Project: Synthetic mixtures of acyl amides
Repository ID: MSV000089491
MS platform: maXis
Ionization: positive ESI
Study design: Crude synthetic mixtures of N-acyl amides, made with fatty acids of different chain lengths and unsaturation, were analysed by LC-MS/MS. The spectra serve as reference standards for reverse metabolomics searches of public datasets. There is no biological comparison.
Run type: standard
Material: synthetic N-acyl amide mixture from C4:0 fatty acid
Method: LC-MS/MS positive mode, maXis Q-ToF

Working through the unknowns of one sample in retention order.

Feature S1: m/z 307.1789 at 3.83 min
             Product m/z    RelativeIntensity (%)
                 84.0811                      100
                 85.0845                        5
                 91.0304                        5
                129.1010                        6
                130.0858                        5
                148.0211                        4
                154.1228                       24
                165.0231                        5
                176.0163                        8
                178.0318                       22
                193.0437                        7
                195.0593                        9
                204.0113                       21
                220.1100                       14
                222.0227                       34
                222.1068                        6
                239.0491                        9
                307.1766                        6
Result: By mass alone: 154.1228 C9H16NO+, 84.0811 C5H10N+. Possible markers: 84.0811 (lysine or pipecolate immonium). No confident formula. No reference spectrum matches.

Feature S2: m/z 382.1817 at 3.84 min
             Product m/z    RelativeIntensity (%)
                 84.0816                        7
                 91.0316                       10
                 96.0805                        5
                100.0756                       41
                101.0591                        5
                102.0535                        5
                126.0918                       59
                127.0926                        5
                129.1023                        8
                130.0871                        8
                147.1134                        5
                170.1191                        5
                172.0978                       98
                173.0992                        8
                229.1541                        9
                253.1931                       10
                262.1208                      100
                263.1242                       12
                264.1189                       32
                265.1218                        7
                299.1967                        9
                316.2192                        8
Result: By mass alone: 129.1023 C6H13N2O+, 126.0918 C7H12NO+, 100.0756 C5H10NO+. No confident formula. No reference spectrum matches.

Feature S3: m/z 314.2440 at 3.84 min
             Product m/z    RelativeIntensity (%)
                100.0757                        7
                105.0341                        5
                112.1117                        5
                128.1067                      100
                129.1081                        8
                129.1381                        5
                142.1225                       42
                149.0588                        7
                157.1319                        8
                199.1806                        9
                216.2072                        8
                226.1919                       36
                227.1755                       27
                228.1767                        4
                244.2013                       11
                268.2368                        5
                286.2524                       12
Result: C16H32N3O3+; most likely C16H31N3O3 as [M+H]+. No structure assigned.
Fragment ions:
244.2013 C12H26N3O2+ (loss of C4H6O)
227.1755 C12H23N2O2+ (loss of C4H9NO)
226.1919 C12H24N3O+ (loss of C4H8O2)
216.2072 C11H26N3O+ (loss of C5H6O2)
199.1806 C11H23N2O+
149.0588 C9H9O2+
142.1225 C8H16NO+
129.1381 C7H17N2+
128.1067 C7H14NO+
112.1117 C7H14N+
105.0341 C7H5O+
100.0757 C5H10NO+

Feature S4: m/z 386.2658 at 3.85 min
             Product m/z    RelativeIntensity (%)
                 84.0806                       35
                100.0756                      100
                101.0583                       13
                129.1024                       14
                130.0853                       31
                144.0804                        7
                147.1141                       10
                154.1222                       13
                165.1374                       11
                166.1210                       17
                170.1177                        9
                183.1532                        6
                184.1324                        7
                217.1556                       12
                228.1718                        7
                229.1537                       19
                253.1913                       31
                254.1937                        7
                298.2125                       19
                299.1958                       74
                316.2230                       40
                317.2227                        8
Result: Tentative composition C19H36N3O5+.
Fragment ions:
316.2230 C15H30N3O4+ (loss of C4H6O)
299.1958 C15H27N2O4+ (loss of C4H9NO)
298.2125 C15H28N3O3+ (loss of C4H8O2)
253.1913 C14H25N2O2+
229.1537 C11H21N2O3+
217.1556 C10H21N2O3+
184.1324 C10H18NO2+
170.1177 C9H16NO2+
154.1222 C9H16NO+
144.0804 C10H10N+
130.0853 C6H12NO2+
129.1024 C6H13N2O+
100.0756 C5H10NO+
84.0806 C5H10N+

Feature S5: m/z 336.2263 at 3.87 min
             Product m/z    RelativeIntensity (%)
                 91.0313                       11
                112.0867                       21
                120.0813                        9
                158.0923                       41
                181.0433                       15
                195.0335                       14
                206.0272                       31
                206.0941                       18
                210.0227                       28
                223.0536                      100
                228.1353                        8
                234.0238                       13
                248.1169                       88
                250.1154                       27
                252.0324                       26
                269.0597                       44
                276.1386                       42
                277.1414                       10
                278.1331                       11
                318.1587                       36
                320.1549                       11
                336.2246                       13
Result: Tentative composition C16H31N3NaO3+. This ion alone may not settle the call. Much of the strong signal is not assigned to this ion.

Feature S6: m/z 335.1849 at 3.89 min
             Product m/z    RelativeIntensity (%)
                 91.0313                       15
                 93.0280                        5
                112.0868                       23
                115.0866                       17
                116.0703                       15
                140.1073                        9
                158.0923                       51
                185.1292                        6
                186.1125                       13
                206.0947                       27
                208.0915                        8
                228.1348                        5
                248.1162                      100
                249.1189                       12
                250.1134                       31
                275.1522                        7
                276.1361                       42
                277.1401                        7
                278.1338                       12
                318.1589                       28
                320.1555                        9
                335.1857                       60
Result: Precursor loses NH3 to 318.1589. By mass alone: 158.0923 C6H12N3O2+, 140.1073 C8H14NO+, 116.0703 C5H10NO2+, 115.0866 C5H11N2O+, 112.0868 C5H10N3+. Candidate ion formulas, none certain: C14H28ClN4O3+ (score 0.29, explains 73%). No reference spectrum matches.

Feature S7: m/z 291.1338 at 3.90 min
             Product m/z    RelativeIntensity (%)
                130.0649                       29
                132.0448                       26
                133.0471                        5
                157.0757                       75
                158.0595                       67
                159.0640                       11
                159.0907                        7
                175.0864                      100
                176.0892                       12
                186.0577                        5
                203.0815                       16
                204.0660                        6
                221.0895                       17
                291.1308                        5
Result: C15H19N2O4+; most likely C15H18N2O4 as [M+H]+. No structure assigned. Class: Carboxylic acids and derivatives.
Fragment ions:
291.1308 precursor
204.0660 C11H10NO3+ (loss of C4H9NO)
203.0815 C11H11N2O2+ (loss of C4H8O2)
175.0864 C10H11N2O+
159.0907 C10H11N2+
158.0595 C10H8NO+
157.0757 C10H9N2+
132.0448 C8H6NO+
130.0649 C9H8N+
Structure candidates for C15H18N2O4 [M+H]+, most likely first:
2-(butanoylamino)-3-(5-hydroxy-1H-indol-3-yl)propanoic acid, CCCC(=O)NC(Cc1c[nH]c2ccc(O)cc12)C(=O)O 19%
CCCC(=O)NC(CC1C(=O)Nc2ccccc21)C(=O)O (in silico) 3%
something else 78%

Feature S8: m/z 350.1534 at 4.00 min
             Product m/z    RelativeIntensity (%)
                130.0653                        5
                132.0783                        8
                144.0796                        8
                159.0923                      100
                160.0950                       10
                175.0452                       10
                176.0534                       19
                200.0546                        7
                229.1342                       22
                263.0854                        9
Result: Candidate ion formulas, none certain: C17H24N3O3S+ (score 0.15, explains 52%). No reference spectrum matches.

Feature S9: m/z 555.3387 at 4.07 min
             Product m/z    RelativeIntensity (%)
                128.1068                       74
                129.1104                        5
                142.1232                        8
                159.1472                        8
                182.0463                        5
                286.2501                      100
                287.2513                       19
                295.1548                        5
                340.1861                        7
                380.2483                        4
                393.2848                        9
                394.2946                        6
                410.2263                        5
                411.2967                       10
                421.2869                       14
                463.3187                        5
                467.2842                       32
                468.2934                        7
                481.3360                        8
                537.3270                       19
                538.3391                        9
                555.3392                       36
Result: Precursor loses H2O to 537.3270. By mass alone: 142.1232 C8H16NO+, 128.1068 C7H14NO+. No confident formula. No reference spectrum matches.

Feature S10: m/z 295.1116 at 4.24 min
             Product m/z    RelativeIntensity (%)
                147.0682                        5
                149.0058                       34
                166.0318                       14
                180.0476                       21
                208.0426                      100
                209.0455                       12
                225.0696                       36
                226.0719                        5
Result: Candidate ion formulas, none certain: C14H19N2O3S+ (score 0.79, explains 63%). Top candidate: [M+H]+ of C14H18N2O3S. Assuming C14H19N2O3S+: peaks explained: 225.0696 C10H13N2O2S+, 208.0426 C10H10NO2S+, 180.0476 C9H10NOS+, 166.0318 C8H8NOS+, 149.0058 C8H5OS+. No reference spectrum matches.

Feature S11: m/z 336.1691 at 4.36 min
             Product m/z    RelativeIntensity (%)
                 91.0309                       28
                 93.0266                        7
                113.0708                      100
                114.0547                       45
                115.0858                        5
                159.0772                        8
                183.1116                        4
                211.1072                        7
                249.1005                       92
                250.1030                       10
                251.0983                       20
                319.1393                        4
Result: By mass alone: 114.0547 C5H8NO2+, 113.0708 C5H9N2O+. No confident formula. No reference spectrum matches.

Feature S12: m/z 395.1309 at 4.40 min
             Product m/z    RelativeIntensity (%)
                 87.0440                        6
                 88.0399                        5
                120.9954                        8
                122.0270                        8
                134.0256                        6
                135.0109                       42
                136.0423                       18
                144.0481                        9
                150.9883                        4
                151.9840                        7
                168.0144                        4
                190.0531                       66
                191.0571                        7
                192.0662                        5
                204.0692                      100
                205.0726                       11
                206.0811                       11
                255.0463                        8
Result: By mass alone: 87.0440 C4H7O2+. Candidate ion formulas, none certain: C15H27N2O6S2+ (score 0.14, explains 89%). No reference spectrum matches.

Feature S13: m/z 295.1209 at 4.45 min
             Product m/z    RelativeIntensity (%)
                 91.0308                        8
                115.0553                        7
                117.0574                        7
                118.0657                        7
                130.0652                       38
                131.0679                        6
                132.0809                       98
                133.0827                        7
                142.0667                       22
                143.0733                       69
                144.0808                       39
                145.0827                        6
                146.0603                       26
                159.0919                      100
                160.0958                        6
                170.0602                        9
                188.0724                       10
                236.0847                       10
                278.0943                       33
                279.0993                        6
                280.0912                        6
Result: Tentative composition C19H16N2Na+. This ion alone may not settle the call.
Fragment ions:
278.0943 C19H13NNa+ (loss of NH3)
159.0919 C10H11N2+
144.0808 C10H10N+
143.0733 C10H9N+•
132.0809 C9H10N+
130.0652 C9H8N+
118.0657 C8H8N+

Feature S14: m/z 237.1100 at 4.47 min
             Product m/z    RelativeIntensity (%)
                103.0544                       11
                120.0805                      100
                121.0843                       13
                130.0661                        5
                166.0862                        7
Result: By mass alone: 120.0805 C8H10N+. Possible markers: 120.0805 (phenylalanine immonium). No confident formula. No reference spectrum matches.

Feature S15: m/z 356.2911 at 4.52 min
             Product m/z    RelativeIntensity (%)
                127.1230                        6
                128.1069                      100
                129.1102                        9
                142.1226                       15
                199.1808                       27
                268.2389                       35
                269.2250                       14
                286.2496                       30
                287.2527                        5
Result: [M+H]+ of C19H37N3O3; best candidate, uncertain: CCCC(=O)NCCCCN(CCCNC(=O)CCC)C(=O)CCC.
Fragment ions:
286.2496 C15H32N3O2+ (loss of C4H6O)
268.2389 C15H30N3O+ (loss of C4H8O2)
199.1808 C11H23N2O+
142.1226 C8H16NO+
128.1069 C7H14NO+
127.1230 C7H15N2+
Structure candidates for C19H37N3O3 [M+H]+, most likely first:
CCCC(=O)NCCCCN(CCCNC(=O)CCC)C(=O)CCC 63%
something else 37%

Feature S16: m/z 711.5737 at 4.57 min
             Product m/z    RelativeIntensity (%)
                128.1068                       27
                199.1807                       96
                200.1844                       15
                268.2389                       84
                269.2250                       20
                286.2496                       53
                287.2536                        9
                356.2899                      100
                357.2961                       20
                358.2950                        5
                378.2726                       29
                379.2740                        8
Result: Tentative composition C38H75N6O6+. This ion alone may not settle the call.
Fragment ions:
356.2899 C19H38N3O3+
286.2496 C15H32N3O2+
268.2389 C15H30N3O+
199.1807 C11H23N2O+
128.1068 C7H14NO+

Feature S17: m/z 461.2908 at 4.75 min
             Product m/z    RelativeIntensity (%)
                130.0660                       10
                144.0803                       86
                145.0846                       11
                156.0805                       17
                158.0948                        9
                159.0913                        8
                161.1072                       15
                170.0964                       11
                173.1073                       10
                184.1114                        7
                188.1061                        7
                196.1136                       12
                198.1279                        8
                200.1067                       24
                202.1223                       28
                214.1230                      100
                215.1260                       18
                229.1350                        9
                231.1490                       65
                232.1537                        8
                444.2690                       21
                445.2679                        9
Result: Tentative composition C28H37N4O2+.
Fragment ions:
231.1490 C14H19N2O+
214.1230 C14H16NO+
202.1223 C13H16NO+
200.1067 C13H14NO+
198.1279 C14H16N+
188.1061 C12H14NO+
184.1114 C13H14N+
173.1073 C11H13N2+
170.0964 C12H12N+
161.1072 C10H13N2+
159.0913 C10H11N2+
156.0805 C11H10N+
144.0803 C10H10N+
130.0660 C9H8N+

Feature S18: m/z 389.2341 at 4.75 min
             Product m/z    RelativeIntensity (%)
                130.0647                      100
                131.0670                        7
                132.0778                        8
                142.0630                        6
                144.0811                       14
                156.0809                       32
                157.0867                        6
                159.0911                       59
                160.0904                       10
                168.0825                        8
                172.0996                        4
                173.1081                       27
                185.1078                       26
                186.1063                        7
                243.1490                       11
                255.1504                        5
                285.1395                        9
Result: Tentative composition C24H29N4O+.
Fragment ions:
285.1395 C20H17N2+
243.1490 C15H19N2O+
185.1078 C12H13N2+
173.1081 C11H13N2+
159.0911 C10H11N2+
156.0809 C11H10N+
144.0811 C10H10N+
130.0647 C9H8N+

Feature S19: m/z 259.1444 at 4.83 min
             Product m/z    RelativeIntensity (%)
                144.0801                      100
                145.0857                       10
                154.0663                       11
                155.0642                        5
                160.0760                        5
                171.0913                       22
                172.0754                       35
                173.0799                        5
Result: C15H19N2O2+; most likely C15H18N2O2 as [M+H]+. No structure assigned. Class: Indoles and derivatives.
Fragment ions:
172.0754 C11H10NO+ (loss of C4H9NO)
171.0913 C11H11N2+ (loss of C4H8O2)
160.0760 C10H10NO+ (loss of C5H9NO)
144.0801 C10H10N+
Structure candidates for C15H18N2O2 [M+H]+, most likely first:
CCCC(=O)N(C=O)CCc1c[nH]c2ccccc12 (in silico) 11%
CC(C)C(=O)N(C=O)CCc1c[nH]c2ccccc12 (in silico) 3%
something else 86%

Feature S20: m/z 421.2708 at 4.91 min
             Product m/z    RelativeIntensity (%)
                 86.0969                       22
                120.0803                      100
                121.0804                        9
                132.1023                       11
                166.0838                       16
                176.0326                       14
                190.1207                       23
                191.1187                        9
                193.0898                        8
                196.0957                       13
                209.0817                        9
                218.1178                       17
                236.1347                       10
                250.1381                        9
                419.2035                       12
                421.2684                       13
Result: By mass alone: 132.1023 C6H14NO2+, 120.0803 C8H10N+, 86.0969 C5H12N+. Possible markers: 120.0803 (phenylalanine immonium), 86.0969 (leucine or isoleucine immonium). No confident formula. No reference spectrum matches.

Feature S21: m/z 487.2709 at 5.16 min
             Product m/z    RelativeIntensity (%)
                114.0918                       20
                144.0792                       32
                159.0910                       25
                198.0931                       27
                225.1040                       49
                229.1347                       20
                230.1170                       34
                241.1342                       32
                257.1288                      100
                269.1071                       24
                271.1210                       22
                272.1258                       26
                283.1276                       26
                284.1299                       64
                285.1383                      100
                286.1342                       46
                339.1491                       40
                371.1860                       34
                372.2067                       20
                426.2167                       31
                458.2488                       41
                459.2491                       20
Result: By mass alone: 159.0910 C10H11N2+, 114.0918 C6H12NO+. Possible markers: 159.0910 (tryptophan immonium). No confident formula. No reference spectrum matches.

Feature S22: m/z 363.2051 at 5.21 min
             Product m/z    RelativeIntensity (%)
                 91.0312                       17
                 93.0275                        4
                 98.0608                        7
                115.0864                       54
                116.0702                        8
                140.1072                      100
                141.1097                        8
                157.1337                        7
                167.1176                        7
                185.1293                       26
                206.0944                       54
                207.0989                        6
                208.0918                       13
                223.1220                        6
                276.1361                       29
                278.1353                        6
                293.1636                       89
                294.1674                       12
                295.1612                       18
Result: By mass alone: 167.1176 C9H15N2O+, 157.1337 C8H17N2O+, 140.1072 C8H14NO+, 116.0702 C5H10NO2+, 115.0864 C5H11N2O+. No confident formula. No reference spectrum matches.
